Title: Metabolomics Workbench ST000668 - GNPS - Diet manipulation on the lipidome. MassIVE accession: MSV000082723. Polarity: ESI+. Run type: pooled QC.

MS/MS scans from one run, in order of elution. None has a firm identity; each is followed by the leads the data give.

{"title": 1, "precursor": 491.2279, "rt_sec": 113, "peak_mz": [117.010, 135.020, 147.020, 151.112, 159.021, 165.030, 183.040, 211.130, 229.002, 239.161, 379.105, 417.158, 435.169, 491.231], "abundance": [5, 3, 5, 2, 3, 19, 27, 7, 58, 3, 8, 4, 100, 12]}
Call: Ion formula probably C23H41O7P2+. (p = 0.59).
Peak formulas, by exact mass: 147.020 C5H8O3P+ | 165.030 C5H10O4P+ | 229.002 C5H11O6P2+ | 379.105 C15H25O7P2+ | 435.169 C19H33O7P2+ | 491.231 C23H41O7P2+ (precursor)

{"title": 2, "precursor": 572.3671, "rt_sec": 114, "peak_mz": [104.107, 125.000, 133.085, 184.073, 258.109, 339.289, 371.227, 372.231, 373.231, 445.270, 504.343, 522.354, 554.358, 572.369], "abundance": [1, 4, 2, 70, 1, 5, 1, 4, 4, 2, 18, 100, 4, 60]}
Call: Ion C30H55NO7P+, likely [M+H]+ of C30H54NO7P; structure open. Class: Glycerophospholipids. This scan alone may not settle the call. (p = 0.78).
Peak formulas, by exact mass: 184.073 C5H15NO4P+ | 339.289 C21H39O3+ | 504.343 C26H51NO6P+ | 522.354 C26H53NO7P+ | 572.369 C30H55NO7P+ (precursor)

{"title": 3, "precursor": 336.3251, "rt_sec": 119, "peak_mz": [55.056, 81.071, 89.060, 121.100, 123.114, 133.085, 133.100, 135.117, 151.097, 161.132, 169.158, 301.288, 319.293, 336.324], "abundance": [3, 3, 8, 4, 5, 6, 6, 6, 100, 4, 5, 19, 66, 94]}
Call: Ion formula probably C22H42NO+. Much of the strong signal is not assigned to this ion.

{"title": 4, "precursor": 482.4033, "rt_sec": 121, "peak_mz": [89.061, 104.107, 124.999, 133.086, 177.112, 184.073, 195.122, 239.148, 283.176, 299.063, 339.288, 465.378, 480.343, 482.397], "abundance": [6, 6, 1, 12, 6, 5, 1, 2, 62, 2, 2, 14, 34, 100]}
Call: Neutral losses: NH3 to 465.378. Small ions: 104.107 C5H14NO+, 89.061 C4H9O2+. No confident formula. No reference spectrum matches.

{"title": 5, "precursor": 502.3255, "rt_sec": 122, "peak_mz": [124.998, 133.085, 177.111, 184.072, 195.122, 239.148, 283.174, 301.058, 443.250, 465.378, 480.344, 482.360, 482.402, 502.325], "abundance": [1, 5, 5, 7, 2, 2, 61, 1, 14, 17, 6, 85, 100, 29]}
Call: Composition C24H50NNaO6P+; not identified further. This ion alone may not settle the call. Much of the strong signal is not assigned to this ion.

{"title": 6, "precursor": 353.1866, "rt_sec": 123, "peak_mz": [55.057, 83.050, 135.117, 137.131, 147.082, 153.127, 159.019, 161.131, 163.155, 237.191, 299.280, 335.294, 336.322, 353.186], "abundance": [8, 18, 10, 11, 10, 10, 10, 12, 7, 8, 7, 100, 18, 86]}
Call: Ion formula probably C21H25N2O3+. This scan alone may not settle the call.

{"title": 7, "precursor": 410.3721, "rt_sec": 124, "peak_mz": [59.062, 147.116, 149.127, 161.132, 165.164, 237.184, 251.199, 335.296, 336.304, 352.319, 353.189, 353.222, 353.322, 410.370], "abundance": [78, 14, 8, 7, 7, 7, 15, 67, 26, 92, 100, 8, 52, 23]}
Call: Small ions: 165.164 C12H21+, 161.132 C12H17+. No confident formula. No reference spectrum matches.

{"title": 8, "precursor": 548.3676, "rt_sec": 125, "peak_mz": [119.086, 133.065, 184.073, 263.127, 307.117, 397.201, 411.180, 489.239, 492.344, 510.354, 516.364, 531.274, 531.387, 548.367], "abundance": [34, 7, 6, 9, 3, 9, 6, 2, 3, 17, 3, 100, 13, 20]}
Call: Composition C28H55NO7P+; not identified further. Much of the strong signal is not assigned to this ion.

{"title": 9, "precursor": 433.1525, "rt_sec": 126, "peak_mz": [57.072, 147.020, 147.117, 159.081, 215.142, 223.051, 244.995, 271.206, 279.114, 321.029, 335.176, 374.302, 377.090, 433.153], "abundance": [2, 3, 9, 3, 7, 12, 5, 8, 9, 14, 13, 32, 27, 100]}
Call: Neutral losses: C4H8 to 377.090, H3PO4 to 335.176. Small ions: 147.117 C11H15+. No confident formula. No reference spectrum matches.

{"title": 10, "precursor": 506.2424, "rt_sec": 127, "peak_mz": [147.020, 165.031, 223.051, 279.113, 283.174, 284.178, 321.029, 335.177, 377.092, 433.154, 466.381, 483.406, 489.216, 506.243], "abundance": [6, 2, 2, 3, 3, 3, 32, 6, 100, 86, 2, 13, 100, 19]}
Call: Ion C23H42NO7P2+, likely [M+NH4]+ of C23H38O7P2; structure open. (p = 0.81).
Peak formulas, by exact mass: 147.020 C5H8O3P+ | 321.029 C11H15O7P2+ | 377.092 C15H23O7P2+ | 433.154 C19H31O7P2+ | 489.216 C23H39O7P2+ | 506.243 C23H42NO7P2+ (precursor)
Possible structures for C23H38O7P2 [M+NH4]+ (probability): CC(C)(C)c1cc(C(C)(C)C)c(OP2OCC3(CO2)COP(=O)(O)OC3)c(C(C)(C)C)c1 (in silico) 18% | other 82%

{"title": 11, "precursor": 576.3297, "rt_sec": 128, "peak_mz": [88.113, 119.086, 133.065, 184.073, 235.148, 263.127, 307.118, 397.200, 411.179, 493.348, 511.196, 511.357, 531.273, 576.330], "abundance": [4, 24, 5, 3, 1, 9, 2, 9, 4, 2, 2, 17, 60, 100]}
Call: Neutral losses: C2H7N to 531.273. Small ions: 119.086 C9H11+, 88.113 C5H14N+. No confident formula. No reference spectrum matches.

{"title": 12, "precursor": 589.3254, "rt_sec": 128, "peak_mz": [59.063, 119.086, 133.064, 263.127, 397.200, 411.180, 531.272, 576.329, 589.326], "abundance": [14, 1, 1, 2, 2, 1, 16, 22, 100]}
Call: Ion formula probably C35H45N2O6+. This ion alone may not settle the call.

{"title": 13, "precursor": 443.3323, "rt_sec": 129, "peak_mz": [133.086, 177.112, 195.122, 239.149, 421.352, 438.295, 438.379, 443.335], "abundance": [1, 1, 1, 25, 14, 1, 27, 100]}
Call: Composition C23H48NaO6+; not identified further. This ion alone may not settle the call.

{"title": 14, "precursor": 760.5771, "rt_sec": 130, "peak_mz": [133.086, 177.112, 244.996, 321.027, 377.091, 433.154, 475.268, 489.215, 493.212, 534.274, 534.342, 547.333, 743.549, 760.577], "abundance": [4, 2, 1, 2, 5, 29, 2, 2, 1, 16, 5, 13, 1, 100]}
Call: Ion formula probably C38H82NO13+.

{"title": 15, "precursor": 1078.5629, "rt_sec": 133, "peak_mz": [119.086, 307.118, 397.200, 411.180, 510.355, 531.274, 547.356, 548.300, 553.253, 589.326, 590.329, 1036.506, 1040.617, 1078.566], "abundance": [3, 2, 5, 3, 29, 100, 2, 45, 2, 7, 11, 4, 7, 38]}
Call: Ion formula probably C66H80NO12+. This ion alone may not settle the call. Much of the strong signal is not assigned to this ion.

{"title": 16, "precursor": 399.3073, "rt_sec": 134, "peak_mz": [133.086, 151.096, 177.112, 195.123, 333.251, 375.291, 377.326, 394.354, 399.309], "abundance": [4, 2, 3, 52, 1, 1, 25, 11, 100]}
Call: Ion formula probably C21H44NaO5+. This scan alone may not settle the call. (p = 0.74).
Peak formulas, by exact mass: 151.096 C6H15O4+ | 195.123 C8H19O5+ | 399.309 C21H44NaO5+ (precursor)

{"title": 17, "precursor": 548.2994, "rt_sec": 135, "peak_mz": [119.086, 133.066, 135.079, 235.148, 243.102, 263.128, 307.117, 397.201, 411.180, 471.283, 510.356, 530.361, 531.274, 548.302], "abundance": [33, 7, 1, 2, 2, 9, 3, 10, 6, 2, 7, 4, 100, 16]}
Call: Ion C33H42NO6+, likely [M+NH4]+ of C33H38O6; structure open. (p = 0.90).
Peak formulas, by exact mass: 119.086 C9H11+ | 133.066 C9H9O+ | 263.128 C15H19O4+ | 397.201 C24H29O5+ | 411.180 C24H27O6+ | 531.274 C33H39O6+ | 548.302 C33H42NO6+ (precursor)

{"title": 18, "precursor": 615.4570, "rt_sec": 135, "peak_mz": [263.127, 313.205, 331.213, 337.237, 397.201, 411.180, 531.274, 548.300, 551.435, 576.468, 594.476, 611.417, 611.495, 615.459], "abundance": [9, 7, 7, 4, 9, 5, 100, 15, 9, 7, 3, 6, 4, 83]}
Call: Ion formula probably C36H64NaO6+. This ion alone may not settle the call. Much of the strong signal is not assigned to this ion.

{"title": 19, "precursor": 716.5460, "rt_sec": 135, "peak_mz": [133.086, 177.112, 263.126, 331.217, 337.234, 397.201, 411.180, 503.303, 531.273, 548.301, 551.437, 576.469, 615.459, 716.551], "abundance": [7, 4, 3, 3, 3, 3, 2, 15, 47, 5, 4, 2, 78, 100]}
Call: Ion formula probably C36H78NO12+. This scan alone may not settle the call.

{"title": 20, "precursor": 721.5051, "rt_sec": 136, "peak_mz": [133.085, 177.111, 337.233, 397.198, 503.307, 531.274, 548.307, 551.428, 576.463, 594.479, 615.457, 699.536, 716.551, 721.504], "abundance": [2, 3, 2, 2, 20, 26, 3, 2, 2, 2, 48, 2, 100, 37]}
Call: Ion formula probably C36H74NaO12+. This ion alone may not settle the call. Much of the strong signal is not assigned to this ion.

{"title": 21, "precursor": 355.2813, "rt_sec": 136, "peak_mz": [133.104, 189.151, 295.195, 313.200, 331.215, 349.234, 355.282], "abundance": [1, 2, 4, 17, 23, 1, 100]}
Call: Composition C19H40NaO4+; not identified further. This ion alone may not settle the call.

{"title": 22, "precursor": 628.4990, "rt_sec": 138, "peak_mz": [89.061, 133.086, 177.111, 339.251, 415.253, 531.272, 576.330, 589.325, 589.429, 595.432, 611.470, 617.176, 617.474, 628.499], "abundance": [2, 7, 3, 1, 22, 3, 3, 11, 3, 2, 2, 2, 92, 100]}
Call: Ion C32H70NO10+, likely [M+NH4]+ of C32H66O10; structure open.

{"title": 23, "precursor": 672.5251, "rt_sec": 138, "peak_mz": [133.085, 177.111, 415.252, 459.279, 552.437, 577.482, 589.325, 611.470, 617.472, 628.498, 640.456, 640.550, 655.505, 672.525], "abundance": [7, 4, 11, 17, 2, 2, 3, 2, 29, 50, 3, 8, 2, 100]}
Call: Ion formula probably C34H74NO11+. This scan alone may not settle the call.

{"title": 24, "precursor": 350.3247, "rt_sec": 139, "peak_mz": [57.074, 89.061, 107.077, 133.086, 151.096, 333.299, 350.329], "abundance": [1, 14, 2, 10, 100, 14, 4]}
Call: [M+NH4]+ of C19H40O4; a weak lead is 2-[2-(2-tridecoxyethoxy)ethoxy]ethanol, CCCCCCCCCCCCCOCCOCCOCCO or something close to it. (p = 0.51).
Peak formulas, by exact mass: 151.096 C6H15O4+ | 333.299 C19H41O4+ | 350.329 C19H44NO4+ (precursor)
Possible structures for C19H40O4 [M+NH4]+ (probability): 2-[2-(2-tridecoxyethoxy)ethoxy]ethanol, CCCCCCCCCCCCCOCCOCCOCCO 51% | other 49%

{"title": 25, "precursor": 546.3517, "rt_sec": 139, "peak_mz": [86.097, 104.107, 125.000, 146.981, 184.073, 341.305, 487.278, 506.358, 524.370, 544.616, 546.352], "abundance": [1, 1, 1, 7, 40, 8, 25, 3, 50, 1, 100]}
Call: Composition C26H54NNaO7P+; not identified further. (p = 1.00).
Peak formulas, by exact mass: 146.981 C2H5NaO4P+ | 341.305 C21H41O3+ | 487.278 C23H45NaO7P+ | 546.352 C26H54NNaO7P+ (precursor)

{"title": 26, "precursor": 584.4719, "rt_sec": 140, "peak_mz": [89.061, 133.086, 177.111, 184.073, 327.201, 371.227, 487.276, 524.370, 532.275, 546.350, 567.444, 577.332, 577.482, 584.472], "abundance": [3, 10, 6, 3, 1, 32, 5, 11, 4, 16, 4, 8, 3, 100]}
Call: [M+NH4]+ of C30H62O9; a weak lead is CCCCCCCCCCCCCCOCCOCCOCCOCCOCCOCCOCCOCCO or something close to it. Class: Organooxygen compounds. (p = 0.51).
Peak formulas, by exact mass: 133.086 C6H13O3+ | 177.111 C8H17O4+ | 327.201 C14H31O8+ | 371.227 C16H35O9+ | 567.444 C30H63O9+ | 584.472 C30H66NO9+ (precursor)
Possible structures for C30H62O9 [M+NH4]+ (probability): CCCCCCCCCCCCCCOCCOCCOCCOCCOCCOCCOCCOCCO 42% | CCCCCCCCCCCCC(C)OCCOCCOCCOCCOCCOCCOCCOCCO (in silico) 5% | other 53%

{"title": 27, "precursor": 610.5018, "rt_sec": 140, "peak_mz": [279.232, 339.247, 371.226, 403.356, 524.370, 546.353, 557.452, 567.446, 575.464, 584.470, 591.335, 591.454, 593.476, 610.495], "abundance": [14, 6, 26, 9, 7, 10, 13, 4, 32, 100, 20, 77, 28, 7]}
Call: Ion C36H68NO6+, likely [M+NH4]+ of C36H64O6; structure open. Much of the strong signal is not assigned to this ion.

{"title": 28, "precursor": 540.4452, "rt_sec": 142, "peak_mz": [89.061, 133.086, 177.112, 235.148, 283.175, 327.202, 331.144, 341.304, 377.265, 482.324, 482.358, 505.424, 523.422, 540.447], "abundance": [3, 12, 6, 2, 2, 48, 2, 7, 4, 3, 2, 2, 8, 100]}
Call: Ion C28H62NO8+, likely [M+NH4]+ of C28H58O8; structure open. (p = 0.85).
Peak formulas, by exact mass: 283.175 C12H27O7+ | 327.202 C14H31O8+ | 523.422 C28H59O8+ | 540.447 C28H62NO8+ (precursor)
Possible structures for C28H58O8 [M+NH4]+ (probability): CCCCCCCCCCCCCCOCCOCCOCCOCCOCCOCCOCCO 26% | CCCCCCCCCCCCC(C)OCCOCCOCCOCCOCCOCCOCCO (in silico) 6% | other 68%

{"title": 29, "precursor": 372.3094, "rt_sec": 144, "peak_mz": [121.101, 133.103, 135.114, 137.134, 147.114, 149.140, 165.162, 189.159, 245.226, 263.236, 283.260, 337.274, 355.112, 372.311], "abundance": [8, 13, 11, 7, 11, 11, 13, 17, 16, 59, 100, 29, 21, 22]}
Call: Composition C21H42NO4+; not identified further.
